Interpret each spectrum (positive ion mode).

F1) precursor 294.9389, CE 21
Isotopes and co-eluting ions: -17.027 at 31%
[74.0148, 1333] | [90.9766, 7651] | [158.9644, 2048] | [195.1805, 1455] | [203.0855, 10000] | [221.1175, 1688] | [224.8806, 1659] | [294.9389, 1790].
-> Probably not a sample metabolite as such: salt cluster ion, C4O4F6Na3+. tR 23.2 min.

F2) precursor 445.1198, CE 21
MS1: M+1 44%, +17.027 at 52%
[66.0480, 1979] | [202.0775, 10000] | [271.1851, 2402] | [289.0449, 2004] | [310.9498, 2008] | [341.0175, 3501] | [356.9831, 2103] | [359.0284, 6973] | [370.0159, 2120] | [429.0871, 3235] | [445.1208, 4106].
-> Reads as siloxane background ion. tR 23.3 min.

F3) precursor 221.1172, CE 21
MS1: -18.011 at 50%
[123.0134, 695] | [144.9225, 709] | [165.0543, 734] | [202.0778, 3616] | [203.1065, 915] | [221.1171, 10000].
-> Best ion formula, uncertain: C13H17O3+. tR 23.3 min.

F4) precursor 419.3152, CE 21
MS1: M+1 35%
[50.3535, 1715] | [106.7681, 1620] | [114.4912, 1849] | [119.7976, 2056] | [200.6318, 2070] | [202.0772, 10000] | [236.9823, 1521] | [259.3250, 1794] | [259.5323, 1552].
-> Best ion formula, uncertain: C26H43O4+. Much of the strong signal is not assigned to this ion. tR 23.3 min.

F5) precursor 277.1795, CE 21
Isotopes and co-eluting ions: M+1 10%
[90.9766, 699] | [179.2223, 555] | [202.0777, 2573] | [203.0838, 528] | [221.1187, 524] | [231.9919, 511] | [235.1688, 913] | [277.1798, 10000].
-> Ion formula C17H25O3+; adduct and structure open. This scan alone may not settle the call. tR 23.3 min.

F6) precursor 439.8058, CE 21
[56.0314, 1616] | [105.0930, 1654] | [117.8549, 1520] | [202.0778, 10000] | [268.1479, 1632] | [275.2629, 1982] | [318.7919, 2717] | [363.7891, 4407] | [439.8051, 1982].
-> Reads as inorganic or metal-containing ion. This scan alone may not settle the call. tR 23.3 min.

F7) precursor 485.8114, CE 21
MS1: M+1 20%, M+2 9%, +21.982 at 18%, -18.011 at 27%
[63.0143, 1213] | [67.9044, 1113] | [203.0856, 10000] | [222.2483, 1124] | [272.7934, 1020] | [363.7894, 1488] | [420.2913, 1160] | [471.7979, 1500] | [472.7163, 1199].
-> Reads as inorganic or metal-containing ion. This scan alone may not settle the call. tR 23.3 min.

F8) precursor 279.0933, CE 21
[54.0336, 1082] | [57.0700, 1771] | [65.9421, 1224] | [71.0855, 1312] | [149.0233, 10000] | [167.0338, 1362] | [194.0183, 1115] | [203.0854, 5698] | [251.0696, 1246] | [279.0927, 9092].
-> No formula scored well. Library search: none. The spectrum may be mixed. tR 23.3 min.

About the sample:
Organism: Homo sapiens; human cytomegalovirus
Mass spectrometer: Thermo Orbitrap Exploris 240
Study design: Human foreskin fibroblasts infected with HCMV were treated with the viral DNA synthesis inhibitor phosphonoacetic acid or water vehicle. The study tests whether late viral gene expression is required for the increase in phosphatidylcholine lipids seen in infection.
Method: positive mode, reversed phase C18
Material: cultured primary fibroblast cells
Strain: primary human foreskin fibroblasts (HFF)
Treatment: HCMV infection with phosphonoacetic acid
Time: 72 hours post infection
Dose: 100 ug/mL
Study: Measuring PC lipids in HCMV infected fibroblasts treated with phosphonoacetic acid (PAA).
